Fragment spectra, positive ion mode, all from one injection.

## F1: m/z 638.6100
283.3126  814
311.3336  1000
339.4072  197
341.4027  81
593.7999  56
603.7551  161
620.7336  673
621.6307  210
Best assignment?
Ion formula probably C40H80NO4+. A better scan would help confirm this. Some main peaks are unassigned, so the spectrum may be mixed. Elutes at 3795 s.

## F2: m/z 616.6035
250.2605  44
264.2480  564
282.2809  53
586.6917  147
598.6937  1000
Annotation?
Composition C41H78NO2+; not identified further. A better scan would help confirm this. Some main peaks are unassigned, so the spectrum may be mixed. Elutes at 3796 s.

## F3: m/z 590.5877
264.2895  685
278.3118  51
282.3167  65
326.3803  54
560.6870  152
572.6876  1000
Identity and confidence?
Composition C39H76NO2+; not identified further. A better scan would help confirm this. Some main peaks are unassigned, so the spectrum may be mixed. Elutes at 3797 s.

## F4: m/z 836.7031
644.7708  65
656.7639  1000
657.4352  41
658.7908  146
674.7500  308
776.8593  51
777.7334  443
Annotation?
Composition C50H94NO8+; not identified further. A better scan would help confirm this. Some main peaks are unassigned, so the spectrum may be mixed. Elutes at 3798 s.

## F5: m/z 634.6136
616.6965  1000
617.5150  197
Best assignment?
Composition C41H80NO3+; not identified further. A better scan would help confirm this. Elutes at 3800 s.

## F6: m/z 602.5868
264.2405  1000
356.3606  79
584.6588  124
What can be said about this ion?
Ion formula probably C40H76NO2+. A better scan would help confirm this. Some main peaks are unassigned, so the spectrum may be mixed. Elutes at 3801 s.

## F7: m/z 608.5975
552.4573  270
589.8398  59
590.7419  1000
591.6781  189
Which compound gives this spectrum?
Composition C39H78NO3+; not identified further. A better scan would help confirm this. Elutes at 3803 s.

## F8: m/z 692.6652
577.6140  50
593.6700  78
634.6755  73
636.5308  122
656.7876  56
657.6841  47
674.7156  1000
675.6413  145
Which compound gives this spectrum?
Likely inorganic or metal-containing ion. Elutes at 3804 s.

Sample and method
Sample origin: Homo sapiens
Mass spectrometer: LTQ Orbitrap Velos
Method: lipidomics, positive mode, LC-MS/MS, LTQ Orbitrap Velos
Extract: MPLEx chloroform/methanol, lipid phase
Time: 36 h
Treatment: icMERS-CoV infection
Material: primary human airway epithelial cells
Project: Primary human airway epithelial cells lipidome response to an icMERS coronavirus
